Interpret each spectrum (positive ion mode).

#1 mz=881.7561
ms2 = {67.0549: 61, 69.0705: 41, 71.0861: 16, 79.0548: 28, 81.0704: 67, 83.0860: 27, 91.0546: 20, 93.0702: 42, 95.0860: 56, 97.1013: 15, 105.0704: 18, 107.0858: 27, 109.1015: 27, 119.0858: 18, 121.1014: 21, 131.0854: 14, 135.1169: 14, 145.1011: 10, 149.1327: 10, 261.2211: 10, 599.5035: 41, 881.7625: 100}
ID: Best ion formula, uncertain: C55H102NaO6+. RT 4.5 min.
Peaks:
881.7625: C55H102NaO6+ precursor
261.2211: C18H29O+
149.1327: C11H17+
145.1011: C11H13+
135.1169: C10H15+
131.0854: C10H11+
121.1014: C9H13+
119.0858: C9H11+
109.1015: C8H13+
107.0858: C8H11+
105.0704: C8H9+
97.1013: C7H13+
95.0860: C7H11+
93.0702: C7H9+
91.0546: C7H7+
83.0860: C6H11+
81.0704: C6H9+
79.0548: C6H7+
71.0861: C5H11+
69.0705: C5H9+
67.0549: C5H7+

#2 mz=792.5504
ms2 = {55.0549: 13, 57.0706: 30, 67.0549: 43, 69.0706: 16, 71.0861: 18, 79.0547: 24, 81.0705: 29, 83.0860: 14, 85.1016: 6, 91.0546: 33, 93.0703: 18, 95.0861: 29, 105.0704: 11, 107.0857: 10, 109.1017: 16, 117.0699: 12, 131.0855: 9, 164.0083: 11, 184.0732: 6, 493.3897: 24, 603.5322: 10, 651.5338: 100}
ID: Composition C45H79NO8P+; not identified further. Likely class: Glycerophospholipids. RT 4.6 min.
Peaks:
493.3897: C30H53O5+
184.0732: C5H15NO4P+
131.0855: C10H11+
117.0699: C9H9+
109.1017: C8H13+
107.0857: C8H11+
105.0704: C8H9+
95.0861: C7H11+
93.0703: C7H9+
91.0546: C7H7+
85.1016: C6H13+
83.0860: C6H11+
81.0705: C6H9+
79.0547: C6H7+
71.0861: C5H11+
69.0706: C5H9+
67.0549: C5H7+
57.0706: C4H9+
55.0549: C4H7+

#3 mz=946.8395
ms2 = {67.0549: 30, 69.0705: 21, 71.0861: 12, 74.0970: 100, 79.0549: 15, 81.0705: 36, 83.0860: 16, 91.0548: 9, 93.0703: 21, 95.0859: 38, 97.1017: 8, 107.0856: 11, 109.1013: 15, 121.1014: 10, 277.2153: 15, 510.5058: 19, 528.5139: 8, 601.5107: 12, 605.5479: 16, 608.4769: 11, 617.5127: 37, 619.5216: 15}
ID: Small ions: 121.1014 C9H13+, 109.1013 C8H13+, 107.0856 C8H11+, 97.1017 C7H13+, 95.0859 C7H11+, 93.0703 C7H9+, 91.0548 C7H7+, 83.0860 C6H11+, 81.0705 C6H9+, 79.0549 C6H7+, 74.0970 C4H12N+, 71.0861 C5H11+, 69.0705 C5H9+, 67.0549 C5H7+. No formula scored well. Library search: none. RT 4.7 min.

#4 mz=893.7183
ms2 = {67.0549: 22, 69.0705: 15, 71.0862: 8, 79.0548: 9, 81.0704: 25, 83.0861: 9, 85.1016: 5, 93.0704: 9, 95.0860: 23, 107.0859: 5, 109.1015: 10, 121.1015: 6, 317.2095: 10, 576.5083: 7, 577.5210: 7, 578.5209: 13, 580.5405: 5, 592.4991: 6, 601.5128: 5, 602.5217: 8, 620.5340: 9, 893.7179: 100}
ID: Small ions: 121.1015 C9H13+, 109.1015 C8H13+, 107.0859 C8H11+, 95.0860 C7H11+, 93.0704 C7H9+, 85.1016 C6H13+, 83.0861 C6H11+, 81.0704 C6H9+, 79.0548 C6H7+, 71.0862 C5H11+, 69.0705 C5H9+, 67.0549 C5H7+. No formula scored well. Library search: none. RT 4.7 min.

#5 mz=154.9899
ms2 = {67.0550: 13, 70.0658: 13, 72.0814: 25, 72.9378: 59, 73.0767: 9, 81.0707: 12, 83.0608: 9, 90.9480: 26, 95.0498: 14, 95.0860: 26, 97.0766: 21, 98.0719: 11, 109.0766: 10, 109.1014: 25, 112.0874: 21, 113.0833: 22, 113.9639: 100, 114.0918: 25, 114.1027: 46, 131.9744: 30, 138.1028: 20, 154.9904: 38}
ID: Reads as iron adduct ion (FeC4H7N2O+). RT 4.5 min.

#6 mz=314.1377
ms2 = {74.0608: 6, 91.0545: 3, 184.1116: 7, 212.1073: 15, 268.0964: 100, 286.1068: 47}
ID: Likely Coumarin 314, CCOC(=O)c1cc2cc3c4c(c2oc1=O)CCCN4CCC3 (C18H19NO4, [M+H]+). RT 4.5 min.

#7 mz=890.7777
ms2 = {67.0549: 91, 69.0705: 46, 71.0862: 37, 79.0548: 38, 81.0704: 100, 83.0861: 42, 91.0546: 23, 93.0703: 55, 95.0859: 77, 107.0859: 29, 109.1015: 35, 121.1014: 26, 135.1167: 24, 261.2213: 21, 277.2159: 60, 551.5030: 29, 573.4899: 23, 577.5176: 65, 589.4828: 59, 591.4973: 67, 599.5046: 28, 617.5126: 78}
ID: Best ion formula, uncertain: C55H104NO7+. RT 4.6 min.
Peaks:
589.4828: C37H65O5+
573.4899: C37H65O4+
551.5030: C35H67O4+
277.2159: C18H29O2+
261.2213: C18H29O+
135.1167: C10H15+
121.1014: C9H13+
109.1015: C8H13+
107.0859: C8H11+
95.0859: C7H11+
93.0703: C7H9+
91.0546: C7H7+
83.0861: C6H11+
81.0704: C6H9+
79.0548: C6H7+
71.0862: C5H11+
69.0705: C5H9+
67.0549: C5H7+

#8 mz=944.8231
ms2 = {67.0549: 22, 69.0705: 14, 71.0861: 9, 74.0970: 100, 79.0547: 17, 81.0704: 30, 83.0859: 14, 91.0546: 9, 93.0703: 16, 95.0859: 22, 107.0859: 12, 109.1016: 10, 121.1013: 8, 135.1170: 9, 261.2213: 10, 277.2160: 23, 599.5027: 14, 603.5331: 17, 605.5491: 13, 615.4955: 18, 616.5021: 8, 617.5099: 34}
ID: Small ions: 135.1170 C10H15+, 121.1013 C9H13+, 109.1016 C8H13+, 107.0859 C8H11+, 95.0859 C7H11+, 93.0703 C7H9+, 91.0546 C7H7+, 83.0859 C6H11+, 81.0704 C6H9+, 79.0547 C6H7+, 74.0970 C4H12N+, 71.0861 C5H11+, 69.0705 C5H9+, 67.0549 C5H7+. No formula scored well. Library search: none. RT 4.5 min.

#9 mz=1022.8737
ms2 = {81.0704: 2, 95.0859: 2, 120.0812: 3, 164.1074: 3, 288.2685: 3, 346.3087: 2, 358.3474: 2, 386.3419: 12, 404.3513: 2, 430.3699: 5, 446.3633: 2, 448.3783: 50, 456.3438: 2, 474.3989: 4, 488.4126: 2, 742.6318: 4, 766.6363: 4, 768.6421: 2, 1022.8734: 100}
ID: Small ions: 164.1074 C10H14NO+, 120.0812 C8H10N+. No formula scored well. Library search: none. RT 4.6 min.

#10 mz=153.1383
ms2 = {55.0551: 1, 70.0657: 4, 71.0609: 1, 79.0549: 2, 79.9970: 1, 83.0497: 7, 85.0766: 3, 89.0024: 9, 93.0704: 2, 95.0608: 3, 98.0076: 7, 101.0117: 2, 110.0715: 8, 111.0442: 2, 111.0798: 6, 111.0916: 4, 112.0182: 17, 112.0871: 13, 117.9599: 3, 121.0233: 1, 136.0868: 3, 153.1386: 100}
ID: Best ion formula, uncertain: C9H17N2+. The call may need more than this one scan. RT 4.5 min.

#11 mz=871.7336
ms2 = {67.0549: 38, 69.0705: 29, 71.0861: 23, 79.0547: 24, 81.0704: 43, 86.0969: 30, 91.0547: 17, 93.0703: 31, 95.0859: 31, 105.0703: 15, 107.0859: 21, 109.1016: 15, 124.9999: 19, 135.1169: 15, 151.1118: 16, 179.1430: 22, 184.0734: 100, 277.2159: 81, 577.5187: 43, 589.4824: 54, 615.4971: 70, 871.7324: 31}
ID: Small ions: 135.1169 C10H15+, 109.1016 C8H13+, 107.0859 C8H11+, 105.0703 C8H9+, 95.0859 C7H11+, 93.0703 C7H9+, 91.0547 C7H7+, 86.0969 C5H12N+, 81.0704 C6H9+, 79.0547 C6H7+, 71.0861 C5H11+, 69.0705 C5H9+, 67.0549 C5H7+. No formula scored well. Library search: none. RT 4.5 min.

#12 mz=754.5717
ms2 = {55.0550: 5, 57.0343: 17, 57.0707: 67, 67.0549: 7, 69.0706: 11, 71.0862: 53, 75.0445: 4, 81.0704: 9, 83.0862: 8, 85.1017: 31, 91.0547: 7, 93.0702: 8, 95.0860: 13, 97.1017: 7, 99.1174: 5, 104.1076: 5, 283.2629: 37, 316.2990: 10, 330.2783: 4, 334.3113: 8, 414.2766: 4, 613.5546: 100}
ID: Best ion formula, uncertain: C43H81NO7P+. This scan alone may not settle the call. RT 4.6 min.
Peaks:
414.2766: C22H41NO4P+
334.3113: C22H40NO+
283.2629: C18H35O2+
104.1076: C5H14NO+
99.1174: C7H15+
97.1017: C7H13+
95.0860: C7H11+
93.0702: C7H9+
91.0547: C7H7+
85.1017: C6H13+
83.0862: C6H11+
81.0704: C6H9+
75.0445: C3H7O2+
71.0862: C5H11+
69.0706: C5H9+
67.0549: C5H7+
57.0707: C4H9+
57.0343: C3H5O+
55.0550: C4H7+

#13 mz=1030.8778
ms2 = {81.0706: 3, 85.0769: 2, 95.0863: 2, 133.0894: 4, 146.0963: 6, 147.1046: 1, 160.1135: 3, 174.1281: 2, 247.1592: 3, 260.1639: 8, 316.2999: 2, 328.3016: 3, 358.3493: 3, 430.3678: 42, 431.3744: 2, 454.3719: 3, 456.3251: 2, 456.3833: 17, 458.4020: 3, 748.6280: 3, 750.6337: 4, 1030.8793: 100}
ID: Best ion formula, uncertain: C67H116NO6+. RT 4.6 min.
Peaks:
1030.8793: C67H116NO6+ precursor
748.6280: C49H82NO4+
458.4020: C30H52NO2+
456.3833: C30H50NO2+
430.3678: C28H48NO2+
358.3493: C25H44N+
328.3016: C23H38N+
316.2999: C22H38N+
174.1281: C12H16N+
160.1135: C11H14N+
81.0706: C6H9+

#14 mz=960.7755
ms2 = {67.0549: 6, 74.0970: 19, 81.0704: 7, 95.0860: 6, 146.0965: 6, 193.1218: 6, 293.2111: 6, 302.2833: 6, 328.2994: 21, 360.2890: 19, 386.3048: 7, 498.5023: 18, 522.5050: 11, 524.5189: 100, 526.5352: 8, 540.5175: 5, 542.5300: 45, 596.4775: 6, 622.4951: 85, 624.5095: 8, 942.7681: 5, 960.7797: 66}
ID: Small ions: 146.0965 C10H12N+, 95.0860 C7H11+, 81.0704 C6H9+, 74.0970 C4H12N+, 67.0549 C5H7+. No formula scored well. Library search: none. RT 4.4 min.

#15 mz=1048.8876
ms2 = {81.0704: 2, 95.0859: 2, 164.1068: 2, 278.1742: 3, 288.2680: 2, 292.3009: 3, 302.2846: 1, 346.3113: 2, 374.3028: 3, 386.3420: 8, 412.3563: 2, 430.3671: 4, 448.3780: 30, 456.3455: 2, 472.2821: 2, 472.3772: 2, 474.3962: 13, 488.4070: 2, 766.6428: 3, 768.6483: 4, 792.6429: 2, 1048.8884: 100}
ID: Small ions: 95.0859 C7H11+, 81.0704 C6H9+. No formula scored well. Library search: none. RT 4.6 min.

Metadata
Acquired on: Q Exactive Plus
Run details: run type: standard; method: C8 column, positive mode, Q Exactive Plus
Title: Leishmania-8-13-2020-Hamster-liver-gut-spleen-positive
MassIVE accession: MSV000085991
